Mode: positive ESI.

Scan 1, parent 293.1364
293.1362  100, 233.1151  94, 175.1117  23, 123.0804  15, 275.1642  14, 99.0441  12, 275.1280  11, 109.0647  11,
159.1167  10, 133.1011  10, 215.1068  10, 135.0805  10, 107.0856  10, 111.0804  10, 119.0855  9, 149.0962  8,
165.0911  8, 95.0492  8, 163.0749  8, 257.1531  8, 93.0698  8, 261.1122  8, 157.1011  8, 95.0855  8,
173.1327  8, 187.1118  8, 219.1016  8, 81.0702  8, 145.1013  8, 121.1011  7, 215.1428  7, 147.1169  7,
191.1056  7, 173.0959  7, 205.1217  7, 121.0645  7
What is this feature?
Neutral losses: C2H4O2 to 233.1151. Main product ions: 233.1151 C12H18NaO3+, 175.1117 C12H15O+. Ion formula probably C14H22NaO5+. Eluted at 7.5 min.
Chance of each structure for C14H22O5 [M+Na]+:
CC(=O)OCC1C2(C)CCC(O2)C1(C)COC(C)=O (29%)
CC(=O)OCC1CC2COCC2CC1COC(C)=O (4%)
none of these (67%)

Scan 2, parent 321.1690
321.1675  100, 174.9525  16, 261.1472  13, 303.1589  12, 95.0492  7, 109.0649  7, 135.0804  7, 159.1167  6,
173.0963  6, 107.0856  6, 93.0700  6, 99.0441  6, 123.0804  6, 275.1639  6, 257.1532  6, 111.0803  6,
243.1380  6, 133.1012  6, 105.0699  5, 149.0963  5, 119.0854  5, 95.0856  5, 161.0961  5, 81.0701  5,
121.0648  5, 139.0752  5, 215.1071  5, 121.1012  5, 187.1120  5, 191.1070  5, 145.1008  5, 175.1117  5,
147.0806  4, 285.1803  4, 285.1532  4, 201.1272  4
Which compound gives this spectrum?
Neutral losses: H2O to 303.1589, CH2O2 to 275.1639, C2H4O2 to 261.1472, C6H10O5 to 159.1167. Fragments with one fitting formula: 159.1167 C12H15+, 135.0804 C9H11O+, 109.0649 C7H9O+, 107.0856 C8H11+, 95.0492 C6H7O+. No confident formula. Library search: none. Eluted at 7.5 min.

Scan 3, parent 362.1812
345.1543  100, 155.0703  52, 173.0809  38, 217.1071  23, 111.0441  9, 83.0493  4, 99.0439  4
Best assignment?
Neutral losses: NH3 to 345.1543. Peaks explained: 345.1543 C16H25O8+, 217.1071 C10H17O5+, 173.0809 C8H13O4+, 155.0703 C8H11O3+, 111.0441 C6H7O2+, 83.0493 C5H7O+. [M+NH4]+ of C16H24O8; best candidate, uncertain: 1,4,11,14-tetraoxacycloicosane-5,10,15,20-tetrone, O=C1CCCCC(=O)OCCOC(=O)CCCCC(=O)OCCO1. Likely class: Carboxylic acids and derivatives. Eluted at 7.6 min.
Chance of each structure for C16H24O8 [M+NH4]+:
1,4,11,14-tetraoxacycloicosane-5,10,15,20-tetrone, O=C1CCCCC(=O)OCCOC(=O)CCCCC(=O)OCCO1 (53%)
1,6,11,16-tetraoxacycloicosane-2,5,12,15-tetrone, O=C1CCC(=O)OCCCCOC(=O)CCC(=O)OCCCCO1 (3%)
none of these (44%)

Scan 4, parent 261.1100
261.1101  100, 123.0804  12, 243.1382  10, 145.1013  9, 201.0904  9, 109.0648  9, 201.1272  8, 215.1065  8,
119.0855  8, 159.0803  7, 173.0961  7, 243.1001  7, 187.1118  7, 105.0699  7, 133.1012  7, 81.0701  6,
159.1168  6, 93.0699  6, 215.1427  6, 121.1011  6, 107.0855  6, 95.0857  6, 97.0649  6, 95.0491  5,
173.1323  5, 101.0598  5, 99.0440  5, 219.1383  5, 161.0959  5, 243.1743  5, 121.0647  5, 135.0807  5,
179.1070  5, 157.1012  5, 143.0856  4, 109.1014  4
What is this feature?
Neutral losses: H2O to 243.1001. C13H18NaO4+; most likely C13H18O4 as [M+Na]+. No structure assigned. A better scan would help confirm this. Eluted at 7.5 min.

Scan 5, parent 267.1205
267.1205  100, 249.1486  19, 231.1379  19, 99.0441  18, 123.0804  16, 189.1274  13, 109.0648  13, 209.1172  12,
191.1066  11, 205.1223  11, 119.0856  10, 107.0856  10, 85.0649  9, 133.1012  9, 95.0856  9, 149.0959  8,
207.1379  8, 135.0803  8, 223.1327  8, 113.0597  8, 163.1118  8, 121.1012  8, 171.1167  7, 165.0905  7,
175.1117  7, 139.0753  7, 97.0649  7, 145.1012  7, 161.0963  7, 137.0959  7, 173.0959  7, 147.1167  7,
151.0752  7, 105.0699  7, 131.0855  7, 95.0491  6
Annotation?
C12H20NaO5+; most likely C12H20O5 as [M+Na]+. No structure assigned. A better scan would help confirm this. Eluted at 7.4 min.

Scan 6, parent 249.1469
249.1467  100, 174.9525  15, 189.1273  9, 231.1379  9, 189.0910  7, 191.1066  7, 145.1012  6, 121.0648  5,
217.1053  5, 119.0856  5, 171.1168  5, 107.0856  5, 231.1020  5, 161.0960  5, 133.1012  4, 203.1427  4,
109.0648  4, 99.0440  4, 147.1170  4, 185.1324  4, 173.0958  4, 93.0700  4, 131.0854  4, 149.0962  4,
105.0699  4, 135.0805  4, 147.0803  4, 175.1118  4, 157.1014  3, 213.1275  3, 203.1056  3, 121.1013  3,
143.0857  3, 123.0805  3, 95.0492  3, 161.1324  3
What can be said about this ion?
Neutral losses: C2H6O to 203.1056. Fragments with one fitting formula: 171.1168 C13H15+, 145.1012 C11H13+, 121.0648 C8H9O+, 119.0856 C9H11+, 107.0856 C8H11+. No confident formula. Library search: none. Eluted at 7.3 min.

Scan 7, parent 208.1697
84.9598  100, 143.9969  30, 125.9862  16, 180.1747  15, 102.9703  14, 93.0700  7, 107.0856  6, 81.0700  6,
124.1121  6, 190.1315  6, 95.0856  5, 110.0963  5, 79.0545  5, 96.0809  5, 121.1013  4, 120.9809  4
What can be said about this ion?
Neutral losses: CO to 180.1747. Fragment formulas: 180.1747 C12H22N+, 93.0700 C7H9+. Ion formula probably C13H22NO+. Some main peaks are unassigned, so the spectrum may be mixed. Eluted at 7.4 min.

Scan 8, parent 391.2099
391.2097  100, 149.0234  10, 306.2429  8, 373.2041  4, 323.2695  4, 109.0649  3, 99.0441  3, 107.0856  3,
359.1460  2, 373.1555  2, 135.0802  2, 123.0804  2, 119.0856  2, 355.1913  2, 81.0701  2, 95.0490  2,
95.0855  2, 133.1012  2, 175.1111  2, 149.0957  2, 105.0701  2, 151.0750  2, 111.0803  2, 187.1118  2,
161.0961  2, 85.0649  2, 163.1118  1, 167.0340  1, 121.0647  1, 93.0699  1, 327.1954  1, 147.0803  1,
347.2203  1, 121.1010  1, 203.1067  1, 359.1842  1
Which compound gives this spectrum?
Neutral losses: CH4O to 359.1842, CO2 to 347.2203. C20H32NaO6+; most likely C20H32O6 as [M+Na]+. No structure assigned. Another ion of the same compound would help confirm this. Eluted at 7.5 min.

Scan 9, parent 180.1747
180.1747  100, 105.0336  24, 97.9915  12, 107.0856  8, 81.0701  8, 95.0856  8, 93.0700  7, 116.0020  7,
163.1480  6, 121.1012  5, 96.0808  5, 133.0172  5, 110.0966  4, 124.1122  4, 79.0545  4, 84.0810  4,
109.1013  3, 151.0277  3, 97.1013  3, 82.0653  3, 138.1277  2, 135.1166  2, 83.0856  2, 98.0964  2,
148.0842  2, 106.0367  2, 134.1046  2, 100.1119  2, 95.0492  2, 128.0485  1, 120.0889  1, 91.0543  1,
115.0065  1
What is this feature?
Neutral losses: NH3 to 163.1480, C4H8 to 124.1122. Main product ions: 107.0856 C8H11+, 81.0701 C6H9+. Composition C12H22N+; not identified further. Possibly formed in the source. Eluted at 7.4 min.

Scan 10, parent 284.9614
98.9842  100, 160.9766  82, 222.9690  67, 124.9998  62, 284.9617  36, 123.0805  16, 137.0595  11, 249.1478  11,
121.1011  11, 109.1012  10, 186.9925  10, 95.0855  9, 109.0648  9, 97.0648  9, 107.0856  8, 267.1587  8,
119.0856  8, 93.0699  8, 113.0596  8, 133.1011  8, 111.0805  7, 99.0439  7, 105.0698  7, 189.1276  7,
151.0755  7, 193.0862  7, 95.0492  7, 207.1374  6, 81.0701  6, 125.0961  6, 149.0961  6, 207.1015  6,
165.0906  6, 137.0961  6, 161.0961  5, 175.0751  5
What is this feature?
Main product ions: 97.0648 C6H9O+, 95.0492 C6H7O+, 81.0701 C6H9+. [M+H]+ of C6H12Cl3O4P; a weak lead is Tris(2-chloroethyl) phosphate, O=P(OCCCl)(OCCCl)OCCCl or something close to it. Eluted at 7.4 min.
Chance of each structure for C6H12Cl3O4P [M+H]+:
Tris(2-chloroethyl) phosphate, O=P(OCCCl)(OCCCl)OCCCl (18%)
none of these (82%)

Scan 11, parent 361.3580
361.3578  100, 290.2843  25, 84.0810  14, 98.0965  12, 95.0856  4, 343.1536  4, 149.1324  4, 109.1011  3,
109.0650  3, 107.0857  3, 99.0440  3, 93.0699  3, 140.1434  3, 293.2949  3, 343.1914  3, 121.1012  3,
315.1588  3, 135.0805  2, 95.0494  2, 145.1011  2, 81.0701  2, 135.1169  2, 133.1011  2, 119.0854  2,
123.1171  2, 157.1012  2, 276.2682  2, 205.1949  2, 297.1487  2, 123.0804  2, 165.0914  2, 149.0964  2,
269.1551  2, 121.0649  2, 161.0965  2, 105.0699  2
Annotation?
Neutral losses: C5H8 to 293.2949. Fragment formulas: 290.2843 C20H36N+, 98.0965 C6H12N+, 84.0810 C5H10N+. C24H45N2+; most likely C24H44N2 as [M+H]+. No structure assigned. Eluted at 7.3 min.

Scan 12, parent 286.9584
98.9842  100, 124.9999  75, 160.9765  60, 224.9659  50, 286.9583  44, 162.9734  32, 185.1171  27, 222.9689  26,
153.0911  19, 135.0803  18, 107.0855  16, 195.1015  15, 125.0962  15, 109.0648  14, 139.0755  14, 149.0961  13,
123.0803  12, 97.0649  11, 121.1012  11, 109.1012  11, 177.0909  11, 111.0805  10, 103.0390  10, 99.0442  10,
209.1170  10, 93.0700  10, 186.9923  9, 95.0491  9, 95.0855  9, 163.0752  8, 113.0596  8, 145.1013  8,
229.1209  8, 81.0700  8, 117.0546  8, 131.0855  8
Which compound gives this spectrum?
Composition C6H13Cl3O4P+; not identified further. The selected precursor is its M+2 isotope peak. Eluted at 7.4 min.

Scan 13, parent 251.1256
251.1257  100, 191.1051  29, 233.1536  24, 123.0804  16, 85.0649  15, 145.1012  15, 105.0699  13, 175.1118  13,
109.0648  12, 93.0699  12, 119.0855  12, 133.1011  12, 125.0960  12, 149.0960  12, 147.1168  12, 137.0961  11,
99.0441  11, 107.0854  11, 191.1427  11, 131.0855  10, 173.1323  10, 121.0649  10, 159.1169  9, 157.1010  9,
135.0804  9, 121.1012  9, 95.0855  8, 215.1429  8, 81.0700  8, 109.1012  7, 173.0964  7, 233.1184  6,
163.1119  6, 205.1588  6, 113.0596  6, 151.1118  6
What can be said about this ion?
Neutral losses: C2H4O2 to 191.1051. C12H20NaO4+; most likely C12H20O4 as [M+Na]+. No structure assigned. Eluted at 7.6 min.

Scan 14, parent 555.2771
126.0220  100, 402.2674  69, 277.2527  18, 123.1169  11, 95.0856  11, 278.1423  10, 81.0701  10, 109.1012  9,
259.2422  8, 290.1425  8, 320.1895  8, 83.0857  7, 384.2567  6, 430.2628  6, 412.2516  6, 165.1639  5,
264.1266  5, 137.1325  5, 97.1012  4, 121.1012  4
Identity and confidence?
Fragments: 402.2674 C21H40NO4S+, 277.2527 C19H33O+, 126.0220 C2H8NO3S+, 123.1169 C9H15+. C24H47N2O8S2+; most likely C24H46N2O8S2 as [M+H]+. No structure assigned. Eluted at 7.3 min.

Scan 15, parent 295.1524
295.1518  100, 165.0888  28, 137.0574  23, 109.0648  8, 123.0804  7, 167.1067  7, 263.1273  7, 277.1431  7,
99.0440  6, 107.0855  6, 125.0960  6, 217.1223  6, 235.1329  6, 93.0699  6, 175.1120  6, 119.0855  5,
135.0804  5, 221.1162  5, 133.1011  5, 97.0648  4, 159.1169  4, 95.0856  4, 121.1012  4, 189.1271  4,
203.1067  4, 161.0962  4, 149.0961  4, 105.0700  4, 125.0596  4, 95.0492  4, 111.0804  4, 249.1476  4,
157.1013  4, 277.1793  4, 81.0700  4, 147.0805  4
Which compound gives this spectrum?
Neutral losses: CH2O2 to 249.1476. Ion formula probably C14H24NaO5+. Another ion of the same compound would help confirm this. Eluted at 7.5 min.

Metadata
Source given for the study: environmental samples
Acquired on: Q Exactive
Preparation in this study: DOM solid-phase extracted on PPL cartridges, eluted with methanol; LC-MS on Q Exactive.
Extract: PPL solid-phase extraction, methanol
Material: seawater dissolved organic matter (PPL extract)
Setting: water depth 12 m
Study: DOM - Patagonia Fjord
Repository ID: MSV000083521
